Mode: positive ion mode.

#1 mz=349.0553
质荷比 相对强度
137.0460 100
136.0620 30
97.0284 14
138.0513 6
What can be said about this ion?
[M+H]+ of C10H13N4O8P; best candidate, uncertain: Inosine-5'-monophosphate, O=c1nc[nH]c2c1ncn2C1OC(COP(=O)(O)O)C(O)C1O. Likely class: Purine nucleotides. (p = 0.68). Observed at 23 s.
Peak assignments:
  97.0284 = C5H5O2+
  137.0460 = C5H5N4O+
Possible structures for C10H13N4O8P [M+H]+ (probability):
  0.68 Inosine-5'-monophosphate, O=c1nc[nH]c2c1ncn2C1OC(COP(=O)(O)O)C(O)C1O
  0.32 other

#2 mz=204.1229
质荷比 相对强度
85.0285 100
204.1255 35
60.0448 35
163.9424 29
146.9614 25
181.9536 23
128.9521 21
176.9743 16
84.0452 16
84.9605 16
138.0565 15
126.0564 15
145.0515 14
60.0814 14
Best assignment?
Composition C9H18NO4+; not identified further. A better scan would help confirm this. Observed at 24 s.

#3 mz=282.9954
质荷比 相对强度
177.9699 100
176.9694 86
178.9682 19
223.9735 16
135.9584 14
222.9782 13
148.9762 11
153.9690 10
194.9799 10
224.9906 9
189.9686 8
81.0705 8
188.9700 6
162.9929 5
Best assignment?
Likely inorganic or metal-containing ion. (p = 0.80). Observed at 20 s.

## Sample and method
Acquired on: Q-Exactive
Sample: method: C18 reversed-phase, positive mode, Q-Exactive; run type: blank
Title: Mouse Blood Metabolites
MassIVE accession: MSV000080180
